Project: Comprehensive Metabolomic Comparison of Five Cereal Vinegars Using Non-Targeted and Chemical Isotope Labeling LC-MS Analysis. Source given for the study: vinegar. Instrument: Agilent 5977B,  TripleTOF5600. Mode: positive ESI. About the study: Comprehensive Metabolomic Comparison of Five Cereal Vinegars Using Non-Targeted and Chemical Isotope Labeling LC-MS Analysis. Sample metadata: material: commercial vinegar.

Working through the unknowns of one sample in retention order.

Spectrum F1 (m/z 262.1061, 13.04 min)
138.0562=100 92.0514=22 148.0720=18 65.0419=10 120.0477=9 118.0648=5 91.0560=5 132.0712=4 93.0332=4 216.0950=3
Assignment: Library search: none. Candidate ion formulas, none certain: C14H16NO4+ (score 0.84, explains 47%). The first would be C14H15NO4 as [M+H]+. Under C14H16NO4+: main product ions: 138.0562 C7H8NO2+, 118.0648 C8H8N+.

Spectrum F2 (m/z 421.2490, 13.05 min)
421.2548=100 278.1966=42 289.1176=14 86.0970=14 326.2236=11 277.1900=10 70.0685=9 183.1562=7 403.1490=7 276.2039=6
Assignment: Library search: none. No formula scored well. Small ions: 86.0970 C5H12N+. Often a marker: 86.0970 (leucine or isoleucine immonium); isomers are possible.

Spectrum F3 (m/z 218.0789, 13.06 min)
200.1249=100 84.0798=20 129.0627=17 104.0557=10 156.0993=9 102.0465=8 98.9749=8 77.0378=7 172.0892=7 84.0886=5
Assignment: Composition C10H13NNaO3+; not identified further. Another ion of the same compound would help confirm this. Much of the strong signal is not assigned to this ion.

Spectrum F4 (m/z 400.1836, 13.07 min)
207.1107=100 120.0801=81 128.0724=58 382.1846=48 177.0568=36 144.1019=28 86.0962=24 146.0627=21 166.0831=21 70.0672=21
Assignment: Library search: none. No formula scored well. Small ions: 86.0962 C5H12N+. Often a marker: 86.0962 (leucine or isoleucine immonium); isomers are possible.

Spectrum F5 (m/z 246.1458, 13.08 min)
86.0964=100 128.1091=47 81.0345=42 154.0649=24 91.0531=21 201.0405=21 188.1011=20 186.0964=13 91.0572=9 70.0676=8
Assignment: Tentative composition C10H20N3O4+. May be an in-source fragment.

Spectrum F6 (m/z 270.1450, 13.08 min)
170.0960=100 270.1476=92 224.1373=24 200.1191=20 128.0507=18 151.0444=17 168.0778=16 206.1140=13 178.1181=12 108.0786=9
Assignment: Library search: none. No formula scored well.

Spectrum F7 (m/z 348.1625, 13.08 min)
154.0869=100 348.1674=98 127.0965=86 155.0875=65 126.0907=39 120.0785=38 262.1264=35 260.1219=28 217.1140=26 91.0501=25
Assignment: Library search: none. No formula scored well. Small ions: 154.0869 C8H12NO2+.

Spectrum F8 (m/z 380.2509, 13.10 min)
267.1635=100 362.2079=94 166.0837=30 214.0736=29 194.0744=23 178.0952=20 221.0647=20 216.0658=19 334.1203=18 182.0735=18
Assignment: Composition C18H35N3NaO4+; not identified further. Another ion of the same compound would help confirm this.

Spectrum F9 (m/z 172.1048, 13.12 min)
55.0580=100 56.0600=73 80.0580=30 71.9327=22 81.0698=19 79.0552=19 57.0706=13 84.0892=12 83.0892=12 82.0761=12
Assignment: Composition C9H15O3+; not identified further. What was isolated is the M+1 isotope of that ion.

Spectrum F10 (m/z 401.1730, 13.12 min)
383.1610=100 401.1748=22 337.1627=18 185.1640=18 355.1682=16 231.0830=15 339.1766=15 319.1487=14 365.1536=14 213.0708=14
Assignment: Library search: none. No formula scored well. Losses from the precursor: 2 H2O to 365.1536, CH2O2 to 355.1682.

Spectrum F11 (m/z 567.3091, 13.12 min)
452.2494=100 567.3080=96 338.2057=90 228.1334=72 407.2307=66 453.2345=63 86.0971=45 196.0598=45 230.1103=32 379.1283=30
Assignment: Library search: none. No formula scored well. Small ions: 86.0971 C5H12N+. Often a marker: 86.0971 (leucine or isoleucine immonium); isomers are possible.

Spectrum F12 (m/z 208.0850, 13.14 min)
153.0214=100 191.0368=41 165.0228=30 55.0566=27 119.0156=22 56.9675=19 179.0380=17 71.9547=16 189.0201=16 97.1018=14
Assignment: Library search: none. No formula scored well.

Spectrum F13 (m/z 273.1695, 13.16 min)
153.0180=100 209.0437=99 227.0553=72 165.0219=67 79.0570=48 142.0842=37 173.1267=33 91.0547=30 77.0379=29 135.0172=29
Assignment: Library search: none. No formula scored well. Small ions: 91.0547 C7H7+. Often a marker: 91.0547 (benzyl or tropylium); isomers are possible.

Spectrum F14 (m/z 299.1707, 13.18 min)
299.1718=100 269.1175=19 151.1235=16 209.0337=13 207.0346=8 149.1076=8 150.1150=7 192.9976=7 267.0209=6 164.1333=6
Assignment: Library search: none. No formula scored well. Small ions: 151.1235 C9H15N2+.

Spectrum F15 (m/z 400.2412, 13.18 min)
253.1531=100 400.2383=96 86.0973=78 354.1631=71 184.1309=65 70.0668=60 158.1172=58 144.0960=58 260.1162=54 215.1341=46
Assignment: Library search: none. No formula scored well. Small ions: 86.0973 C5H12N+. Often a marker: 86.0973 (leucine or isoleucine immonium); isomers are possible.

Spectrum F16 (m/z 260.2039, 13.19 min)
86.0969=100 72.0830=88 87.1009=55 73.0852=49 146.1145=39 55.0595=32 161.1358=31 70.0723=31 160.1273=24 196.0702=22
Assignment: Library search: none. No formula scored well. Small ions: 86.0969 C5H12N+. Often a marker: 86.0969 (leucine or isoleucine immonium); isomers are possible.

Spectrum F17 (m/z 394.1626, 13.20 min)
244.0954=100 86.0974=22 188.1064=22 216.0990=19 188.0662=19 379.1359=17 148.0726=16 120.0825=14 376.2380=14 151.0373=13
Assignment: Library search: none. No formula scored well. Small ions: 86.0974 C5H12N+. Often a marker: 86.0974 (leucine or isoleucine immonium); isomers are possible.

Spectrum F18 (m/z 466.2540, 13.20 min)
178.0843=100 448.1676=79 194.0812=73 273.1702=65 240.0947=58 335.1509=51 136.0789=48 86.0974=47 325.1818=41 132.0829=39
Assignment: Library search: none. No formula scored well. Small ions: 86.0974 C5H12N+. Often a marker: 86.0974 (leucine or isoleucine immonium); isomers are possible.

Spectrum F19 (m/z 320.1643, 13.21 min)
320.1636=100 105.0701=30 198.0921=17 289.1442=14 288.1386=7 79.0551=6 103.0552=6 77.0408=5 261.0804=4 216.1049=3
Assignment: C21H22NO2+; most likely C21H21NO2 as [M+H]+. No structure assigned. Estimated probability 0.84.
Peak assignments: 320.1636 = C21H22NO2+ precursor; 288.1386 = C20H18NO+ (CH4O lost); 198.0921 = C13H12NO+ (C8H10O lost); 105.0701 = C8H9+; 103.0552 = C8H7+; 79.0551 = C6H7+

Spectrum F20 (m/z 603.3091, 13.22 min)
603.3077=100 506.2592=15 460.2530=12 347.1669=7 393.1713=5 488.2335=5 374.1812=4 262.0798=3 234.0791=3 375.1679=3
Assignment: Tentative composition C27H44N6NaO8+. Estimated probability 0.79.
Peak assignments: 603.3077 = C27H44N6NaO8+ precursor; 488.2335 = C21H33N6NaO6+•; 375.1679 = C18H23N4O5+

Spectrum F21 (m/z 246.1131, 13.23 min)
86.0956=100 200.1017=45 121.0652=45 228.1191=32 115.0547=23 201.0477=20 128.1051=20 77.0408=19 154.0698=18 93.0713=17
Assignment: Tentative composition C14H16NO3+. A better scan would help confirm this.

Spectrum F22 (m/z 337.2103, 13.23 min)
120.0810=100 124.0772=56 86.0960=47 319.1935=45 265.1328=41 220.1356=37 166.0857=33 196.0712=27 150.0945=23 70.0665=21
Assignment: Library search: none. No formula scored well. Small ions: 120.0810 C8H10N+, 86.0960 C5H12N+. Often a marker: 120.0810 (phenylalanine immonium), 86.0960 (leucine or isoleucine immonium); isomers are possible.

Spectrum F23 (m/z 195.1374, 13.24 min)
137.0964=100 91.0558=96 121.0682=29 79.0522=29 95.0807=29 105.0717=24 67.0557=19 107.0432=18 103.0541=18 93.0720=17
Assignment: C12H19O2+; most likely C12H18O2 as [M+H]+. No structure assigned. Much of the strong signal is not assigned to this ion.

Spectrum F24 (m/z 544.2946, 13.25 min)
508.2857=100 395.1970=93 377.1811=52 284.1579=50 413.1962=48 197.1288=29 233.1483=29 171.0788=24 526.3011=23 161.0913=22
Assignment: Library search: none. No formula scored well. Small ions: 161.0913 C6H13N2O3+.

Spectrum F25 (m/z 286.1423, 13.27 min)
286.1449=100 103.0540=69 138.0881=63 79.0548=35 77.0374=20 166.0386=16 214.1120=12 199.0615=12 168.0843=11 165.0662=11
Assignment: C17H20NO3+; most likely C17H19NO3 as [M+H]+. No structure assigned.

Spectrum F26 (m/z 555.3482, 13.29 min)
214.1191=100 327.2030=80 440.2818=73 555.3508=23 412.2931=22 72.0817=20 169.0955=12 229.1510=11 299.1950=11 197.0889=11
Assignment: C26H47N6O7+; most likely C26H46N6O7 as [M+H]+. No structure assigned. Estimated probability 0.78.
Chance of each structure for C26H46N6O7 [M+H]+: CCC(C)C(NC(=O)C(NC(=O)C(CC(N)=O)NC(=O)C(N)CC(C)C)C(C)C)C(=O)N1CCCC1C(=O)O (in silico) 8%; CCC(C)C(N)C(=O)NC(C(=O)NC(CC(N)=O)C(=O)NC(C(=O)N1CCCC1C(=O)O)C(C)CC)C(C)C (in silico) 6%; CC(C)CC(N)C(=O)NC(C(=O)NC(CC(N)=O)C(=O)N1CCCC1C(=O)NC(CC(C)C)C(=O)O)C(C)C 3%; something else 83%
Peak assignments: 555.3508 = C26H47N6O7+ precursor; 412.2931 = C20H38N5O4+ (C6H9NO3 lost); 327.2030 = C15H27N4O4+; 214.1191 = C9H16N3O3+; 197.0889 = C4H13N4O5+; 169.0955 = C6H11N5O+•; 72.0817 = C4H10N+

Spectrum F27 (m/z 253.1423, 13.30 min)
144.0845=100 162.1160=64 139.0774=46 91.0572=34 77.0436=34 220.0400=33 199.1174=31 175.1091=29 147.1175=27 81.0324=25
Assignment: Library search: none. No formula scored well. Small ions: 147.1175 C11H15+.

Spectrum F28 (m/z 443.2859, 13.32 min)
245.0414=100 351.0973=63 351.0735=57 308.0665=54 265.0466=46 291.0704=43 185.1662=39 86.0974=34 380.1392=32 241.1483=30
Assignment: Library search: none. No formula scored well. Small ions: 86.0974 C5H12N+. Often a marker: 86.0974 (leucine or isoleucine immonium); isomers are possible.

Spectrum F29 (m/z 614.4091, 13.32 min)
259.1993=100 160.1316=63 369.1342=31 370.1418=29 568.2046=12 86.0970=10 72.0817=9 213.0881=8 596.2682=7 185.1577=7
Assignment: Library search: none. No formula scored well. Small ions: 86.0970 C5H12N+, 72.0817 C4H10N+.

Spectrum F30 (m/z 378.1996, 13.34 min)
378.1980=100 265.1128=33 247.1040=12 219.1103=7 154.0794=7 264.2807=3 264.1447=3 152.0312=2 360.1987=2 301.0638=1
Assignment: Tentative composition C17H29N3NaO5+. Another ion of the same compound would help confirm this.

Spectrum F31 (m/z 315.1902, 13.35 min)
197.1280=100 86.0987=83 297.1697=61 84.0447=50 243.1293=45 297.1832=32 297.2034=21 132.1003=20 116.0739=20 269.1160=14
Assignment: C15H27N2O5+; most likely C15H26N2O5 as [M+H]+. No structure assigned.

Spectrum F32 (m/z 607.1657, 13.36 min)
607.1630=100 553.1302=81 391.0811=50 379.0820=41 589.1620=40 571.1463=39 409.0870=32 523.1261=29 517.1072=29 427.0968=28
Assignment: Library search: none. No formula scored well. Losses from the precursor: 2 H2O to 571.1463.

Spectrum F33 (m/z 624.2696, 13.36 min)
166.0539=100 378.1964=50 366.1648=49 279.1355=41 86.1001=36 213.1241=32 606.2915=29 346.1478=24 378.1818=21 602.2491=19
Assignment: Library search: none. Candidate ion formulas, none certain: C36H38N3O7+ (score 0.13, explains 77%).

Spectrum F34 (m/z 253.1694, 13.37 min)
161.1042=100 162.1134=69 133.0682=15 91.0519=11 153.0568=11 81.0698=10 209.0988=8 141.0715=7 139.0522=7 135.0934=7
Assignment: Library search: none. No formula scored well. Small ions: 81.0698 C6H9+.
